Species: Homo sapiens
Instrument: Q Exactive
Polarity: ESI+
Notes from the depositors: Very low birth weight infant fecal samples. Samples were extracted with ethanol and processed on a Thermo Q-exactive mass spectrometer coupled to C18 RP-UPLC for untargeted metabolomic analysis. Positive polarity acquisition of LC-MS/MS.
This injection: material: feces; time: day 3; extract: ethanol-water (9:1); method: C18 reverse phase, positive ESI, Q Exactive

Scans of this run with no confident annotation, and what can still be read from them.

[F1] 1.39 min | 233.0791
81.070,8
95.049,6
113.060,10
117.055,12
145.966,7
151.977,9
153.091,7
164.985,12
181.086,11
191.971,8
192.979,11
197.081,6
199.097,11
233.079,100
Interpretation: Best ion formula, uncertain: C11H14NaO4+. A better scan would help confirm this.

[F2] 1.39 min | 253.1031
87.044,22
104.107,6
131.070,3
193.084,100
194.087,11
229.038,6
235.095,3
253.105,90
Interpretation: Ion C11H18NaO5+, likely [M+Na]+ of C11H18O5; structure open. A better scan would help confirm this.
Assigned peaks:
  m/z 87.044 C4H7O2+
  m/z 193.084 C9H14NaO3+ loss of C2H4O2
  m/z 253.105 C11H18NaO5+ (precursor)

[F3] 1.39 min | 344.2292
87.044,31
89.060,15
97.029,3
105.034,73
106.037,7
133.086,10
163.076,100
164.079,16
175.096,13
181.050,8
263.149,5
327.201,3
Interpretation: [M+NH4]+ of C14H30O8, probably heptaethylene glycol, OCCOCCOCCOCCOCCOCCOCCO. Class: Organooxygen compounds.
Possible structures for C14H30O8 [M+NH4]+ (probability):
  heptaethylene glycol, OCCOCCOCCOCCOCCOCCOCCO 73%
  other 27%
Assigned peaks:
  m/z 87.044 C4H7O2+
  m/z 89.060 C4H9O2+
  m/z 105.034 C7H5O+
  m/z 133.086 C6H13O3+
  m/z 163.076 C10H11O2+
  m/z 175.096 C8H15O4+
  m/z 263.149 C12H23O6+ loss of C2H11NO2

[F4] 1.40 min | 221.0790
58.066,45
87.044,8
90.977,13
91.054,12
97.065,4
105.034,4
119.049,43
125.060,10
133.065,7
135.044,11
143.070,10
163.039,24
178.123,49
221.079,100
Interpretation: Ion C10H14NaO4+, likely [M+Na]+ of C10H14O4; structure open.

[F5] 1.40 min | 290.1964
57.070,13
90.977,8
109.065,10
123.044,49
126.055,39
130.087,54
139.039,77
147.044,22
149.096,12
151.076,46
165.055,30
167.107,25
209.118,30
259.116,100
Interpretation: Best ion formula, uncertain: C14H28NO5+. A better scan would help confirm this.
Assigned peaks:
  m/z 57.070 C4H9+
  m/z 109.065 C7H9O+
  m/z 123.044 C7H7O2+
  m/z 126.055 C6H8NO2+
  m/z 130.087 C6H12NO2+
  m/z 139.039 C7H7O3+
  m/z 147.044 C9H7O2+
  m/z 149.096 C10H13O+
  m/z 151.076 C9H11O2+
  m/z 209.118 C12H17O3+ loss of C2H11NO2

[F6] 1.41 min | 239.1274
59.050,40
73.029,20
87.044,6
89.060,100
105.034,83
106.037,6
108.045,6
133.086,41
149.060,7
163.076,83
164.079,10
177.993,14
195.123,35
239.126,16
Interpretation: Ion C13H19O4+, likely [M+H]+ of C13H18O4; structure open. A better scan would help confirm this.
Assigned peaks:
  m/z 59.050 C3H7O+
  m/z 73.029 C3H5O2+
  m/z 87.044 C4H7O2+
  m/z 89.060 C4H9O2+
  m/z 105.034 C7H5O+
  m/z 133.086 C6H13O3+
  m/z 149.060 C9H9O2+ loss of C4H10O2
  m/z 163.076 C10H11O2+ loss of C3H8O2
  m/z 239.126 C13H19O4+ (precursor)

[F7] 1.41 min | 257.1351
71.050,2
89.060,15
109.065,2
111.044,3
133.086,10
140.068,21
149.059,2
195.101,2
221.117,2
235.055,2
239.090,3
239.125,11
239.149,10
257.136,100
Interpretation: Best ion formula, uncertain: C11H22NaO5+. A better scan would help confirm this.

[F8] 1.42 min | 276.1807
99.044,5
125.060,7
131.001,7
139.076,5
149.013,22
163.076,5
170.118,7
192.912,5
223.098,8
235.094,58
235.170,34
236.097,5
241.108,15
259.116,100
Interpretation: Composition C13H26NO5+; not identified further. A better scan would help confirm this. Some main peaks are unassigned, so the spectrum may be mixed.

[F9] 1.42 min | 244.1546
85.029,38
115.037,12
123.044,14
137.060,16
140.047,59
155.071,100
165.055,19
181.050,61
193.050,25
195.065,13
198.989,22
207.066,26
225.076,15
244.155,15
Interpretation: Ion C12H22NO4+, likely [M+NH4]+ of C12H18O4; structure open.

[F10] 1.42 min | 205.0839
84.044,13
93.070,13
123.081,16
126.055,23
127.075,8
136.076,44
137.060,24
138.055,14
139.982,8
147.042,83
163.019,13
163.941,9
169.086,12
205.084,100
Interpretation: Ion C10H14NaO3+, likely [M+Na]+ of C10H14O3; structure open. A better scan would help confirm this.
Assigned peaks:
  m/z 93.070 C7H9+
  m/z 123.081 C8H11O+ loss of C2H3NaO2
  m/z 127.075 C7H11O2+ loss of C3H3NaO
  m/z 137.060 C8H9O2+ loss of C2H5NaO
  m/z 147.042 C7H8NaO2+ loss of C3H6O
  m/z 169.086 C9H13O3+ loss of CHNa
  m/z 205.084 C10H14NaO3+ (precursor)

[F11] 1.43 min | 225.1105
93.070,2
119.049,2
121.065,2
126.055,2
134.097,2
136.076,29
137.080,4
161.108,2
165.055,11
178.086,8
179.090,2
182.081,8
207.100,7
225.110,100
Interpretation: Best ion formula, uncertain: C10H18NaO4+. A better scan would help confirm this.

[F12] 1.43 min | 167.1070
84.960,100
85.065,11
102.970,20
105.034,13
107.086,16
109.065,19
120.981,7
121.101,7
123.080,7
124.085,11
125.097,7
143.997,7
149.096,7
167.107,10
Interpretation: Ion C10H15O2+, likely [M+H]+ of C10H14O2; structure open. Some main peaks are unassigned, so the spectrum may be mixed.

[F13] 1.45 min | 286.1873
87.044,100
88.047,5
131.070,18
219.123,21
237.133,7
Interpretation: Ion C11H28NO7+, likely [M+NH4]+ of C11H24O7; structure open.
Possible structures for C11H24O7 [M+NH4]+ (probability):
  COC(O)COCCOCCOCCOCCO 15%
  other 85%
Assigned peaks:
  m/z 87.044 C4H7O2+
  m/z 131.070 C6H11O3+
  m/z 219.123 C10H19O5+ loss of CH9NO2
  m/z 237.133 C10H21O6+ loss of CH7NO

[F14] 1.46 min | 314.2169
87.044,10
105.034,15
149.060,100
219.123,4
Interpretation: Ion C13H32NO7+, likely [M+NH4]+ of C13H28O7; structure open. A better scan would help confirm this.
Possible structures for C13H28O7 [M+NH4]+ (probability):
  hexaethylene glycol monomethyl ether, COCCOCCOCCOCCOCCOCCO 29%
  other 71%
Assigned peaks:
  m/z 87.044 C4H7O2+
  m/z 105.034 C7H5O+
  m/z 149.060 C9H9O2+
  m/z 219.123 C10H19O5+ loss of C3H13NO2

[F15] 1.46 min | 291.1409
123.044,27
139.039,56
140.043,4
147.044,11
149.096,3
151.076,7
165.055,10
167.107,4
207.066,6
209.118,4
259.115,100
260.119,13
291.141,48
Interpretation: Best ion formula, uncertain: C11H24NaO7+. This ion alone may not settle the call.
Assigned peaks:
  m/z 123.044 C7H7O2+
  m/z 139.039 C7H7O3+
  m/z 151.076 C9H11O2+
  m/z 259.115 C10H20NaO6+ loss of CH4O
  m/z 291.141 C11H24NaO7+ (precursor)

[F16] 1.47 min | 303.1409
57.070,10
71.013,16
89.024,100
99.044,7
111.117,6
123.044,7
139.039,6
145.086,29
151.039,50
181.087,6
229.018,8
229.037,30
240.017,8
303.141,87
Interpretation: Best ion formula, uncertain: C12H24NaO7+. This ion alone may not settle the call.
Assigned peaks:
  m/z 57.070 C4H9+
  m/z 71.013 C3H3O2+
  m/z 89.024 C3H5O3+
  m/z 99.044 C5H7O2+
  m/z 111.117 C8H15+
  m/z 123.044 C7H7O2+
  m/z 139.039 C7H7O3+
  m/z 145.086 C7H13O3+
  m/z 151.039 C8H7O3+
  m/z 181.087 C10H13O3+
  m/z 303.141 C12H24NaO7+ (precursor)

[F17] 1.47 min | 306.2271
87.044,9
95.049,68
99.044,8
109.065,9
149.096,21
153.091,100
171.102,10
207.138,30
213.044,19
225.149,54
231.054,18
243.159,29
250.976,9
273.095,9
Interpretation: Best ion formula, uncertain: C15H32NO5+.
Assigned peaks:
  m/z 87.044 C4H7O2+
  m/z 95.049 C6H7O+
  m/z 99.044 C5H7O2+
  m/z 109.065 C7H9O+
  m/z 149.096 C10H13O+
  m/z 153.091 C9H13O2+
  m/z 207.138 C13H19O2+ loss of C2H13NO3
  m/z 225.149 C13H21O3+ loss of C2H11NO2
  m/z 243.159 C13H23O4+ loss of C2H9NO

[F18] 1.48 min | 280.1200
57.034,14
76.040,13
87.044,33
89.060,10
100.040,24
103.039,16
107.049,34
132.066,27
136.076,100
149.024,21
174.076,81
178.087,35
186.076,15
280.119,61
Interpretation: Ion C14H18NO5+, likely [M+H]+ of C14H17NO5; structure open.
Assigned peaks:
  m/z 57.034 C3H5O+
  m/z 76.040 C2H6NO2+
  m/z 87.044 C4H7O2+
  m/z 89.060 C4H9O2+
  m/z 100.040 C4H6NO2+
  m/z 103.039 C4H7O3+
  m/z 107.049 C7H7O+
  m/z 132.066 C5H10NO3+
  m/z 136.076 C8H10NO+
  m/z 149.024 C8H5O3+
  m/z 174.076 C7H12NO4+
  m/z 178.087 C10H12NO2+
  m/z 186.076 C8H12NO4+ loss of C6H6O
  m/z 280.119 C14H18NO5+ (precursor)

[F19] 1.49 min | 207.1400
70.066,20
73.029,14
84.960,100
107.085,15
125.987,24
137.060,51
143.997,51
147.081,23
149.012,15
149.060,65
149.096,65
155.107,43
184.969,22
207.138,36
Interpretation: Low-mass fragments fit 73.029 C3H5O2+.

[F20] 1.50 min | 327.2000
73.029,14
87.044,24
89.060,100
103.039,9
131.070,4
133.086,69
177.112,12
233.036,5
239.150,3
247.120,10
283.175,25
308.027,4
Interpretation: Tentatively heptaethylene glycol, OCCOCCOCCOCCOCCOCCOCCO (C14H30O8, [M+H]+). Class: Organooxygen compounds.
Possible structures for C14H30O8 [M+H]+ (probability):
  heptaethylene glycol, OCCOCCOCCOCCOCCOCCOCCO 58%
  other 42%
Assigned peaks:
  m/z 73.029 C3H5O2+
  m/z 87.044 C4H7O2+
  m/z 89.060 C4H9O2+
  m/z 103.039 C4H7O3+
  m/z 133.086 C6H13O3+
  m/z 177.112 C8H17O4+
  m/z 283.175 C12H27O7+ loss of C2H4O

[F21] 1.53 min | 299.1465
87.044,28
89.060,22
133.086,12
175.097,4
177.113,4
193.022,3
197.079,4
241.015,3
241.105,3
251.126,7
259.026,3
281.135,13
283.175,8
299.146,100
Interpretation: Ion C13H24NaO6+, likely [M+Na]+ of C13H24O6; structure open. A better scan would help confirm this.
Assigned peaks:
  m/z 87.044 C4H7O2+
  m/z 89.060 C4H9O2+
  m/z 133.086 C6H13O3+
  m/z 175.097 C8H15O4+
  m/z 177.113 C8H17O4+
  m/z 197.079 C8H14NaO4+
  m/z 241.105 C10H18NaO5+ loss of C3H6O
  m/z 251.126 C12H20NaO4+ loss of CH4O2
  m/z 281.135 C13H22NaO5+ loss of H2O
  m/z 299.146 C13H24NaO6+ (precursor)

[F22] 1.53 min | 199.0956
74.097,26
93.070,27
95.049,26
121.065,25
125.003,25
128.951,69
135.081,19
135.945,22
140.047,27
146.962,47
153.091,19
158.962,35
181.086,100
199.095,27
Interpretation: Ion C10H15O4+, likely [M+H]+ of C10H14O4; structure open.
Assigned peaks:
  m/z 93.070 C7H9+
  m/z 95.049 C6H7O+
  m/z 121.065 C8H9O+ loss of C2H6O3
  m/z 135.081 C9H11O+ loss of CH2O2 + H2O
  m/z 140.047 C7H8O3+•
  m/z 153.091 C9H13O2+ loss of CH2O2
  m/z 181.086 C10H13O3+ loss of H2O
  m/z 199.095 C10H15O4+ (precursor)

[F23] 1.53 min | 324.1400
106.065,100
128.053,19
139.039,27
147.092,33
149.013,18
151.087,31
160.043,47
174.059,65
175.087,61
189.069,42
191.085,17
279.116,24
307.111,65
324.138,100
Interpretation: Tentatively CC1(C)SC(CNC(=O)C(N)c2ccccc2)NC1C(=O)O (C15H21N3O3S, [M+H]+). Class: Carboxylic acids and derivatives.
Possible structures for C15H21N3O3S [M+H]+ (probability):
  CC1(C)SC(CNC(=O)C(N)c2ccccc2)NC1C(=O)O 70%
  other 30%
Assigned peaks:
  m/z 106.065 C7H8N+
  m/z 128.053 C6H10NS+
  m/z 139.039 C7H7O3+
  m/z 147.092 C9H11N2+
  m/z 151.087 C8H11N2O+
  m/z 160.043 C6H10NO2S+
  m/z 174.059 C7H12NO2S+
  m/z 175.087 C10H11N2O+
  m/z 189.069 C7H13N2O2S+
  m/z 191.085 C7H15N2O2S+
  m/z 279.116 C14H19N2O2S+ loss of CH3NO
  m/z 307.111 C15H19N2O3S+ loss of NH3
  m/z 324.138 C15H22N3O3S+ (precursor)

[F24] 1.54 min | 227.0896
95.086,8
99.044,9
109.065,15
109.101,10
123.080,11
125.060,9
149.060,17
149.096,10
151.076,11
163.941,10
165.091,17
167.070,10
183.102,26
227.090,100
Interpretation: Ion C9H16NaO5+, likely [M+Na]+ of C9H16O5; structure open. This ion alone may not settle the call.
Assigned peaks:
  m/z 95.086 C7H11+
  m/z 99.044 C5H7O2+
  m/z 109.065 C7H9O+
  m/z 109.101 C8H13+
  m/z 123.080 C8H11O+
  m/z 125.060 C7H9O2+
  m/z 149.060 C9H9O2+ loss of H7NaO3
  m/z 151.076 C9H11O2+ loss of H5NaO3
  m/z 167.070 C9H11O3+ loss of H5NaO2
  m/z 227.090 C9H16NaO5+ (precursor)

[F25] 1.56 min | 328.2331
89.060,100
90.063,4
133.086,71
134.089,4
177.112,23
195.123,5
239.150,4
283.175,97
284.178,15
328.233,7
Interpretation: Tentatively CCOCCOCCOCCOCCOCCOCCO (C14H30O7, [M+NH4]+). Class: Organooxygen compounds.
Possible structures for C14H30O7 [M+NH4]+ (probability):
  CCOCCOCCOCCOCCOCCOCCO 63%
  other 37%
Assigned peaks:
  m/z 89.060 C4H9O2+
  m/z 133.086 C6H13O3+
  m/z 177.112 C8H17O4+
  m/z 195.123 C8H19O5+
  m/z 283.175 C12H27O7+ loss of C2H7N
  m/z 328.233 C14H34NO7+ (precursor)

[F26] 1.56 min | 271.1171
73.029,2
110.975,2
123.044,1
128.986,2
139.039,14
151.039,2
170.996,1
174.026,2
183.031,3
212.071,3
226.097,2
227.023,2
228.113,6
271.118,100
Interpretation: Best ion formula, uncertain: C13H19O6+. A better scan would help confirm this.

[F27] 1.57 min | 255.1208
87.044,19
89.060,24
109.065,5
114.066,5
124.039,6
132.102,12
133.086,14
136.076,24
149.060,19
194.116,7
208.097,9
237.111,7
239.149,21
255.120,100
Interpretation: Ion C11H20NaO5+, likely [M+Na]+ of C11H20O5; structure open. A better scan would help confirm this.
Assigned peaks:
  m/z 87.044 C4H7O2+
  m/z 89.060 C4H9O2+
  m/z 109.065 C7H9O+
  m/z 133.086 C6H13O3+
  m/z 149.060 C9H9O2+
  m/z 237.111 C11H18NaO4+ loss of H2O
  m/z 255.120 C11H20NaO5+ (precursor)

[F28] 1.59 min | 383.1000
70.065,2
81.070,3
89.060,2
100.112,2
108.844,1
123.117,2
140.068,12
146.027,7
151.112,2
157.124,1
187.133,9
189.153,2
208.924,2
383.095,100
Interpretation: Low-mass fragments fit 157.124 C9H17O2+, 123.117 C9H15+, 100.112 C6H14N+, 89.060 C4H9O2+, 81.070 C6H9+, 70.065 C4H8N+. Commonly read as 89.060 (polyethylene glycol unit), though other structures fit.

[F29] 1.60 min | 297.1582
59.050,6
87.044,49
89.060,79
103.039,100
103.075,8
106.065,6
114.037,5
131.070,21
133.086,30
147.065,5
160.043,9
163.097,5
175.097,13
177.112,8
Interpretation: Probably not a sample metabolite as such: magnesium adduct ion, MgC17H23NO2+.
